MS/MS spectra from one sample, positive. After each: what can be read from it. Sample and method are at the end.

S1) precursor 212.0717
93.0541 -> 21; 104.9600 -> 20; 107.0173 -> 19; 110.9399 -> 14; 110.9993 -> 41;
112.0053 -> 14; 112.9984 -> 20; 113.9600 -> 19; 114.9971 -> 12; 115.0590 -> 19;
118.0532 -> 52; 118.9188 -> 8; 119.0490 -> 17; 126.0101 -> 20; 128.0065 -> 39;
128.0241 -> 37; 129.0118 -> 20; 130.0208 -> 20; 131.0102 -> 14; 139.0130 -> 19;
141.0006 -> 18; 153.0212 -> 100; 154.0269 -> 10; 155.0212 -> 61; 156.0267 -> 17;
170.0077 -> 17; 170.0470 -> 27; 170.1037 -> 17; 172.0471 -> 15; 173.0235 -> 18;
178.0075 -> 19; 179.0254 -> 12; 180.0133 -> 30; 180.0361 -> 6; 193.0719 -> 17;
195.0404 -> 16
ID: Ion C8H11ClN5+, likely [M+H]+ of C8H10ClN5; structure open. Much of the strong signal is not assigned to this ion. Elutes at 2.8 min.

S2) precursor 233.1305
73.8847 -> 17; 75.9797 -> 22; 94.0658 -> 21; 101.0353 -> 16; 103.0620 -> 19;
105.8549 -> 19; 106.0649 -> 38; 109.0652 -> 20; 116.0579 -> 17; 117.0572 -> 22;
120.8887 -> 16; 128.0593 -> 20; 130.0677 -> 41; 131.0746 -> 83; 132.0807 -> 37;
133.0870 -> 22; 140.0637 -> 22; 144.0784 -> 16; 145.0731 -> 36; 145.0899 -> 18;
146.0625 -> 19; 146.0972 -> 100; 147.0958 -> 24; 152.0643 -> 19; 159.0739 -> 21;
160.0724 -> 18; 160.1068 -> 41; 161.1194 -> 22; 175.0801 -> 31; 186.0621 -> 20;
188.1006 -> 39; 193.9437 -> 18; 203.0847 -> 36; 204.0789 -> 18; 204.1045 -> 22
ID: [M+H]+ of C13H16N2O2; best candidate, uncertain: Aminoglutethimide, CCC1(c2ccc(N)cc2)CCC(=O)NC1=O. Much of the strong signal is not assigned to this ion. Elutes at 2.8 min.

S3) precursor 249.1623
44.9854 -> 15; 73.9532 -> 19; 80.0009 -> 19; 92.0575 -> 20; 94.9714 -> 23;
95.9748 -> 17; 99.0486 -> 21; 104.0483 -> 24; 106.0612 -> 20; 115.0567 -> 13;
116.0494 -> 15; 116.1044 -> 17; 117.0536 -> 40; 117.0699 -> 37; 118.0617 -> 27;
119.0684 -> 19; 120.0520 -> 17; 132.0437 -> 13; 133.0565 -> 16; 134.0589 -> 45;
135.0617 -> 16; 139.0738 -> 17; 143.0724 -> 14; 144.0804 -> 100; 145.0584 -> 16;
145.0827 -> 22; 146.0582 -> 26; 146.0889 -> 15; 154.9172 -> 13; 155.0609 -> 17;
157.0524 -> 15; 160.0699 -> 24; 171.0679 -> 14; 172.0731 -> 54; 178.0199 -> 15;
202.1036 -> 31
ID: [M+H]+ of C14H20N2O2; best candidate, uncertain: pindolol, CC(C)NCC(O)COc1cccc2[nH]ccc12. Much of the strong signal is not assigned to this ion. Elutes at 3.0 min.

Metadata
Mass spectrometer: maXis
Preparation in this study: Stock compounds (10 mM DMSO) pooled per row into methanol, diluted to 10 µM; Kinetex C18 column, 7 min water-acetonitrile gradient with 0.1% formic acid; Bruker maXis qTOF, positive ESI, data-dependent MS/MS.
Study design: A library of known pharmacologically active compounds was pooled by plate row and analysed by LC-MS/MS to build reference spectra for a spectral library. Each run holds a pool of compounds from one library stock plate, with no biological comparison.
Sample metadata: dose: 10 µM; run type: standard; extract: methanol
Project: NIH Pharmacologically Active Library
Accession: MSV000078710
